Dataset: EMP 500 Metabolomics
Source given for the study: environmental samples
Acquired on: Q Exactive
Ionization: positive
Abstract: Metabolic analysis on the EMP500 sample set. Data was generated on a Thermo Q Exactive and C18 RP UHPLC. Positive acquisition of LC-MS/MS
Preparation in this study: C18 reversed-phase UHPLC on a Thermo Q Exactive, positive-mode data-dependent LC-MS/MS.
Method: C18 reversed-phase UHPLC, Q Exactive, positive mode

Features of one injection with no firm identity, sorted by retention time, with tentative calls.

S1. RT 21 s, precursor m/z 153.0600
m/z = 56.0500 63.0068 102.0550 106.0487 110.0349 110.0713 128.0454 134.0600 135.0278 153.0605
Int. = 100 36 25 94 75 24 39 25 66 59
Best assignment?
Best ion formula, uncertain: C5H6N5O+. What was isolated is the M+1 isotope of that ion.

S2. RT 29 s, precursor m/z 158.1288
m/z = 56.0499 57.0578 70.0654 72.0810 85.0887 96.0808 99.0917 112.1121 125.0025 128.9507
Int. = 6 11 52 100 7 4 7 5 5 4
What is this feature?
Best ion formula, uncertain: C7H16N3O+. The call may need more than this one scan.
Peak formulas, by exact mass: 56.0499 = C3H6N+; 70.0654 = C4H8N+ (C3H8N2O lost); 72.0810 = C4H10N+ (C3H6N2O lost); 96.0808 = C6H10N+ (CH6N2O lost); 99.0917 = C5H11N2+ (C2H5NO lost)

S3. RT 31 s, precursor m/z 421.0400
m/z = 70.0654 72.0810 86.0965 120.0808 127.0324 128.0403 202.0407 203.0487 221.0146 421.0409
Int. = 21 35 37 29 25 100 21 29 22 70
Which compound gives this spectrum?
Low-mass fragments fit 120.0808 C8H10N+, 86.0965 C5H12N+, 72.0810 C4H10N+, 70.0654 C4H8N+.

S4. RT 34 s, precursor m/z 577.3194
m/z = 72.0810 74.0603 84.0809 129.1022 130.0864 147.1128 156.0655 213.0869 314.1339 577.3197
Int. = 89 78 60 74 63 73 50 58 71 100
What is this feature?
Formula candidates: C24H45N6O10+ (100% of fragment height). Low-mass fragments fit 156.0655 C7H10NO3+, 147.1128 C6H15N2O2+, 130.0864 C6H12NO2+, 84.0809 C5H10N+, 74.0603 C3H8NO+, 72.0810 C4H10N+.

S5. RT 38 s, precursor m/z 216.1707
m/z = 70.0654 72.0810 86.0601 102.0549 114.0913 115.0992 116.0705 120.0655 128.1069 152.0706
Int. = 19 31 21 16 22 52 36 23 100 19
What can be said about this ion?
Best ion formula, uncertain: C10H22N3O2+. The call may need more than this one scan.
Peak formulas, by exact mass: 70.0654 = C4H8N+; 72.0810 = C4H10N+; 86.0601 = C4H8NO+; 102.0549 = C4H8NO2+; 114.0913 = C6H12NO+; 116.0705 = C5H10NO2+; 128.1069 = C7H14NO+ (C3H8N2O lost)

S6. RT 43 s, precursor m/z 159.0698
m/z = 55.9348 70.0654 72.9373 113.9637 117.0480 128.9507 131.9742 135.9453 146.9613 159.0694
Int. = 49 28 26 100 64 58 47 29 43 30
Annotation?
Low-mass fragments fit 70.0654 C4H8N+.

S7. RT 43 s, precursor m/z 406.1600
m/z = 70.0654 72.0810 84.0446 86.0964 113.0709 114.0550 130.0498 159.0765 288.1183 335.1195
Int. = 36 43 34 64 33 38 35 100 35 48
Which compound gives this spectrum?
Best ion formula, uncertain: C19H24N3O7+.
Peak formulas, by exact mass: 70.0654 = C4H8N+; 72.0810 = C4H10N+; 84.0446 = C4H6NO+; 86.0964 = C5H12N+; 113.0709 = C5H9N2O+; 114.0550 = C5H8NO2+; 130.0498 = C5H8NO3+; 159.0765 = C6H11N2O3+; 288.1183 = C11H18N3O6+

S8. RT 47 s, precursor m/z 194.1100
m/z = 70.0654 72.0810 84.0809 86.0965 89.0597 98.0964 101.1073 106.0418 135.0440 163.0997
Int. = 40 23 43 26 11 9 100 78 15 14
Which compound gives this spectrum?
Unassigned.

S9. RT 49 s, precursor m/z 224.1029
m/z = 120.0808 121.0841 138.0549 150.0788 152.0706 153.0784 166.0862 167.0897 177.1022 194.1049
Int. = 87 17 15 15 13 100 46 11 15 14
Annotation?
C10H14N3O3+; most likely C10H13N3O3 as [M+H]+. No structure assigned.
Peak formulas, by exact mass: 120.0808 = C8H10N+; 138.0549 = C7H8NO2+ (C3H6N2O lost); 150.0788 = C8H10N2O+•; 152.0706 = C8H10NO2+ (C2H4N2O lost); 153.0784 = C8H11NO2+•; 166.0862 = C9H12NO2+ (CH2N2O lost)

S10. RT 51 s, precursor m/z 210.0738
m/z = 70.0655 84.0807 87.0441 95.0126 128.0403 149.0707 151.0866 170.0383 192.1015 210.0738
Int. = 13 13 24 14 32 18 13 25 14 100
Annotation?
Best ion formula, uncertain: C8H13NNaO4+. Another ion of the same compound would help confirm this.

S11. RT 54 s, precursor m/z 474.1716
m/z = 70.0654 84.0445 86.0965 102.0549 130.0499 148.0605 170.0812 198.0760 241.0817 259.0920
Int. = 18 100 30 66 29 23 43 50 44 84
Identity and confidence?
Best ion formula, uncertain: C19H28N3O11+.
Peak formulas, by exact mass: 70.0654 = C4H8N+; 84.0445 = C4H6NO+; 86.0965 = C5H12N+; 102.0549 = C4H8NO2+; 130.0499 = C5H8NO3+; 148.0605 = C5H10NO4+; 170.0812 = C8H12NO3+; 198.0760 = C9H12NO4+; 241.0817 = C10H13N2O5+; 259.0920 = C10H15N2O6+

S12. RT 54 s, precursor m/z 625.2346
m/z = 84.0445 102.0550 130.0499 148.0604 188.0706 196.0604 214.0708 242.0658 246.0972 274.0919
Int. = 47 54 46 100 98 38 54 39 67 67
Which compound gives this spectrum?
Formula candidates: C27H37N4O13+ (100% of fragment height). Low-mass fragments fit 130.0499 C5H8NO3+, 102.0550 C4H8NO2+, 84.0445 C4H6NO+.

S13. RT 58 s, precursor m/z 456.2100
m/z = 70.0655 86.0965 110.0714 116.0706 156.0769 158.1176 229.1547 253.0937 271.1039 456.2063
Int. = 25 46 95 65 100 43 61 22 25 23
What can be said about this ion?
Low-mass fragments fit 158.1176 C8H16NO2+, 116.0706 C5H10NO2+, 86.0965 C5H12N+, 70.0655 C4H8N+.

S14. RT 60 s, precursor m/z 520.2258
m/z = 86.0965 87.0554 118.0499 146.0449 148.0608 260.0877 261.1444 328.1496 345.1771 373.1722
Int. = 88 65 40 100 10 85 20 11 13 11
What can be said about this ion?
Low-mass fragments fit 118.0499 C4H8NO3+, 87.0554 C3H7N2O+, 86.0965 C5H12N+.

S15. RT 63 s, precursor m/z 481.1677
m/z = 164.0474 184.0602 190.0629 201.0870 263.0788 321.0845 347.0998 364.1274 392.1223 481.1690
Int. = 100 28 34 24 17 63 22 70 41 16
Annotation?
Unassigned.

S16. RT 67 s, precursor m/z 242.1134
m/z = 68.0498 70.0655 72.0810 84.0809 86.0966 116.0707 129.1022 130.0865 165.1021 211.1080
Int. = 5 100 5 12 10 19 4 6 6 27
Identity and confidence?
C10H16N3O4+; most likely C10H15N3O4 as [M+H]+. No structure assigned. Likely class: Carboxylic acids and derivatives.
Candidates for C10H15N3O4 [M+H]+, with the chance of each: O=NN1CCCC1C(=O)N1CCCC1C(=O)O (in silico) 19%; none of these 81%
Peak formulas, by exact mass: 68.0498 = C4H6N+; 70.0655 = C4H8N+; 72.0810 = C4H10N+; 84.0809 = C5H10N+; 86.0966 = C5H12N+; 116.0707 = C5H10NO2+; 129.1022 = C6H13N2O+; 130.0865 = C6H12NO2+; 165.1021 = C9H13N2O+ (CH3NO3 lost)

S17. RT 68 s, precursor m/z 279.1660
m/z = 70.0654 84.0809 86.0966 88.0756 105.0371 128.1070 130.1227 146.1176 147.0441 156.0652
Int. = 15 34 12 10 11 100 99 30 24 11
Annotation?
Formula candidates: C10H23N4O5+ (89% of fragment height). Low-mass fragments fit 146.1176 C7H16NO2+, 128.1070 C7H14NO+, 88.0756 C4H10NO+, 86.0966 C5H12N+, 84.0809 C5H10N+, 70.0654 C4H8N+.

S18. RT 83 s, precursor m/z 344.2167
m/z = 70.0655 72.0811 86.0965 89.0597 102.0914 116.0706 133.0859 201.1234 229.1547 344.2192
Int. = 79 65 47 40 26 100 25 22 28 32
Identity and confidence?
Formula candidates: C16H30N3O5+ (97% of fragment height). Low-mass fragments fit 116.0706 C5H10NO2+, 102.0914 C5H12NO+, 89.0597 C4H9O2+, 86.0965 C5H12N+, 72.0811 C4H10N+, 70.0655 C4H8N+.

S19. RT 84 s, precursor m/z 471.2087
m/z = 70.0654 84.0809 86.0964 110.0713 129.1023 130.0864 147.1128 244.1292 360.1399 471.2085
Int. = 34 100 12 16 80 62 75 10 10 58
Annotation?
Formula candidates: C20H31N4O9+ (100% of fragment height). Low-mass fragments fit 147.1128 C6H15N2O2+, 130.0864 C6H12NO2+, 129.1023 C6H13N2O+, 86.0964 C5H12N+, 84.0809 C5H10N+, 70.0654 C4H8N+.

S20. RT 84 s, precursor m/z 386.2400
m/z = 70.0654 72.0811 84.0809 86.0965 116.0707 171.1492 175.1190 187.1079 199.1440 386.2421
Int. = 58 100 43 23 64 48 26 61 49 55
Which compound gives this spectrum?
Best ion formula, uncertain: C17H32N5O5+. The call may need more than this one scan.
Peak formulas, by exact mass: 70.0654 = C4H8N+; 72.0811 = C4H10N+; 84.0809 = C5H10N+; 86.0965 = C5H12N+; 116.0707 = C5H10NO2+; 171.1492 = C9H19N2O+; 175.1190 = C6H15N4O2+; 187.1079 = C8H15N2O3+; 199.1440 = C10H19N2O2+; 386.2421 = C17H32N5O5+ precursor

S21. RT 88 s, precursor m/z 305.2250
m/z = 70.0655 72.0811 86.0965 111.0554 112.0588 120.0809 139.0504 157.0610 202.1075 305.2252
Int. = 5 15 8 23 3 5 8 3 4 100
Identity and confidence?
Formula candidates: C15H33N2O2S+ (73% of fragment height). Low-mass fragments fit 86.0965 C5H12N+, 72.0811 C4H10N+, 70.0655 C4H8N+.

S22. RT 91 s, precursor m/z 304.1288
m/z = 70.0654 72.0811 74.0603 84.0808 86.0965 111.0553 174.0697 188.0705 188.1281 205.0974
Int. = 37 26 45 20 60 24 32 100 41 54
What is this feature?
C15H18N3O4+; most likely C15H17N3O4 as [M+H]+. No structure assigned. Likely class: Carboxylic acids and derivatives. A better scan would help confirm this.
Candidates for C15H17N3O4 [M+H]+, with the chance of each: O=C(NC(Cc1ccccc1)C(=O)O)C(O)Cc1cnc[nH]1 (in silico) 14%; none of these 86%
Peak formulas, by exact mass: 70.0654 = C4H8N+; 72.0811 = C4H10N+; 74.0603 = C3H8NO+; 84.0808 = C5H10N+; 86.0965 = C5H12N+; 111.0553 = C5H7N2O+; 188.0705 = C11H10NO2+; 205.0974 = C11H13N2O2+ (C4H5NO2 lost)

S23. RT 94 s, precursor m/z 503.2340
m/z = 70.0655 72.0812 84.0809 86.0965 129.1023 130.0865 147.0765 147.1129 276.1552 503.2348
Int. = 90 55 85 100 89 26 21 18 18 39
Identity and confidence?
Formula candidates: C21H35N4O10+ (100% of fragment height). Low-mass fragments fit 147.1129 C6H15N2O2+, 147.0765 C5H11N2O3+, 130.0865 C6H12NO2+, 129.1023 C6H13N2O+, 86.0965 C5H12N+, 84.0809 C5H10N+, 72.0812 C4H10N+, 70.0655 C4H8N+.

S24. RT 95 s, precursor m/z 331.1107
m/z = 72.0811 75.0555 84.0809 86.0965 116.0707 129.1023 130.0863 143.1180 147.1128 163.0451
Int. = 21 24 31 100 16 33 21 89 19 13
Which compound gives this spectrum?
Formula candidates: C17H19N2O3S+ (90% of fragment height). The first would be C17H18N2O3S as [M+H]+. If C17H19N2O3S+: fragment formulas: 130.0863 C6H12NO2+, 129.1023 C6H13N2O+, 116.0707 C5H10NO2+, 86.0965 C5H12N+, 84.0809 C5H10N+, 75.0555 C2H7N2O+, 72.0811 C4H10N+.

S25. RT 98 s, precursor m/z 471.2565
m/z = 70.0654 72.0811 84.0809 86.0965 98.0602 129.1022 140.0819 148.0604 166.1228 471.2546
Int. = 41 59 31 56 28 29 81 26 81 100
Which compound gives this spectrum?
Low-mass fragments fit 166.1228 C10H16NO+, 140.0819 C6H10N3O+, 129.1022 C6H13N2O+, 98.0602 C5H8NO+, 86.0965 C5H12N+, 84.0809 C5H10N+, 72.0811 C4H10N+, 70.0654 C4H8N+.

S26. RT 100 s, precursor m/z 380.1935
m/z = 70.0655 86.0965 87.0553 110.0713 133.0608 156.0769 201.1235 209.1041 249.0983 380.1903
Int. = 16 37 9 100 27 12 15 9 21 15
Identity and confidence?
Formula candidates: C17H26N5O5+ (96% of fragment height). Low-mass fragments fit 87.0553 C3H7N2O+, 86.0965 C5H12N+, 70.0655 C4H8N+.

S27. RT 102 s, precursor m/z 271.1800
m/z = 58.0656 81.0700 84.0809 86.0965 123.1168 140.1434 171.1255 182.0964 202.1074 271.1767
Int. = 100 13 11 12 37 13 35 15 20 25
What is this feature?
Low-mass fragments fit 140.1434 C9H18N+, 123.1168 C9H15+, 86.0965 C5H12N+, 84.0809 C5H10N+, 81.0700 C6H9+, 58.0656 C3H8N+.

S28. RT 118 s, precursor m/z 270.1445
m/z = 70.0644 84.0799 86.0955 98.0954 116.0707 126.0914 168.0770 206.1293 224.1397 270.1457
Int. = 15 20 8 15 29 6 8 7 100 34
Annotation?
C12H20N3O4+; most likely C12H19N3O4 as [M+H]+. No structure assigned. Likely class: Carboxylic acids and derivatives.
Peak formulas, by exact mass: 70.0644 = C4H8N+; 84.0799 = C5H10N+; 86.0955 = C5H12N+; 116.0707 = C5H10NO2+; 126.0914 = C7H12NO+; 168.0770 = C7H10N3O2+; 206.1293 = C11H16N3O+ (CH2O2 + H2O lost); 224.1397 = C11H18N3O2+ (CH2O2 lost); 270.1457 = C12H20N3O4+ precursor

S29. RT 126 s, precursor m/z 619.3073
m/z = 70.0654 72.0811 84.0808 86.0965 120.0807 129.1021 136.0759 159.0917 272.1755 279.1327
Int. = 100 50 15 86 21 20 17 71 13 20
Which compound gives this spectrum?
Best ion formula, uncertain: C28H47N2O13+. Another ion of the same compound would help confirm this.
Peak formulas, by exact mass: 70.0654 = C4H8N+; 72.0811 = C4H10N+; 84.0808 = C5H10N+; 86.0965 = C5H12N+; 120.0807 = C8H10N+; 129.1021 = C6H13N2O+; 136.0759 = C8H10NO+; 159.0917 = C10H11N2+; 279.1327 = C14H19N2O4+

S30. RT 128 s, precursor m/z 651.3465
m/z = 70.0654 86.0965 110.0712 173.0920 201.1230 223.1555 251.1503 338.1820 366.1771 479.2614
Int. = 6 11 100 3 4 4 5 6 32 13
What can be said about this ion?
Low-mass fragments fit 110.0712 C5H8N3+, 86.0965 C5H12N+, 70.0654 C4H8N+.

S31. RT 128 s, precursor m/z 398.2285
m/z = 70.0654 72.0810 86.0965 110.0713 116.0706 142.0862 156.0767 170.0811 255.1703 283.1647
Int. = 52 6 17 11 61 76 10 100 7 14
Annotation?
C19H32N3O6+; most likely C19H31N3O6 as [M+H]+. No structure assigned.
Candidates for C19H31N3O6 [M+H]+, with the chance of each: CCC(C)C(NC(=O)C1OC1C(=O)NCC(C)C)C(=O)N1CCCC1C(=O)O 19%; CC(C)CC(NC(=O)C1CCCN1C(=O)C(C)O)C(=O)N1CCCC1C(=O)O (in silico) 11%; CC(C)CNC(=O)C1OC1C(=O)NC(CC(C)C)C(=O)N1CCCC1C(=O)O 9%; none of these 61%
Peak formulas, by exact mass: 70.0654 = C4H8N+; 72.0810 = C4H10N+; 86.0965 = C5H12N+; 110.0713 = C5H8N3+; 116.0706 = C5H10NO2+; 142.0862 = C7H12NO2+; 156.0767 = C6H10N3O2+; 170.0811 = C8H12NO3+; 255.1703 = C13H23N2O3+; 283.1647 = C14H23N2O4+

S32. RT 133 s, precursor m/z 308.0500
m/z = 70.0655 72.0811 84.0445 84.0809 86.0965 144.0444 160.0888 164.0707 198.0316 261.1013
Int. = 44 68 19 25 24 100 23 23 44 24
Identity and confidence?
Tentatively Clopidogrel carboxylic acid, O=C(O)C(c1ccccc1Cl)N1CCc2sccc2C1 (C15H14ClNO2S, [M+H]+).
Candidates for C15H14ClNO2S [M+H]+, with the chance of each: Clopidogrel carboxylic acid, O=C(O)C(c1ccccc1Cl)N1CCc2sccc2C1 52%; O=C(O)C(c1ccc(Cl)cc1)N1CCc2sccc2C1 (in silico) 3%; none of these 45%
Peak formulas, by exact mass: 70.0655 = C4H8N+; 72.0811 = C4H10N+; 84.0445 = C4H6NO+; 84.0809 = C5H10N+; 144.0444 = C9H6NO+; 164.0707 = C9H10NO2+; 198.0316 = C9H9ClNO2+

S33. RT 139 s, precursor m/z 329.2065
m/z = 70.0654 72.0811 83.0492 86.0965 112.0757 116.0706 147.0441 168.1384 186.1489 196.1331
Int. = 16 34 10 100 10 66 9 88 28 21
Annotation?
C16H29N2O5+; most likely C16H28N2O5 as [M+H]+. No structure assigned. Likely class: Carboxylic acids and derivatives.
Peak formulas, by exact mass: 70.0654 = C4H8N+; 72.0811 = C4H10N+; 83.0492 = C5H7O+; 86.0965 = C5H12N+; 112.0757 = C6H10NO+; 116.0706 = C5H10NO2+; 147.0441 = C9H7O2+; 168.1384 = C10H18NO+; 186.1489 = C10H20NO2+; 196.1331 = C11H18NO2+

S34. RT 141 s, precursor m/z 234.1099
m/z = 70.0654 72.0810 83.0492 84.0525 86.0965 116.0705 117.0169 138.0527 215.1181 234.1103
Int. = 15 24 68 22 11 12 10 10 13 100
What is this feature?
C11H17NNaO3+; most likely C11H17NO3 as [M+Na]+. No structure assigned. Likely class: Carboxylic acids and derivatives. Another ion of the same compound would help confirm this.
Peak formulas, by exact mass: 70.0654 = C4H8N+; 72.0810 = C4H10N+; 83.0492 = C5H7O+; 86.0965 = C5H12N+; 116.0705 = C5H10NO2+; 138.0527 = C5H9NNaO2+ (C6H8O lost); 234.1103 = C11H17NNaO3+ precursor
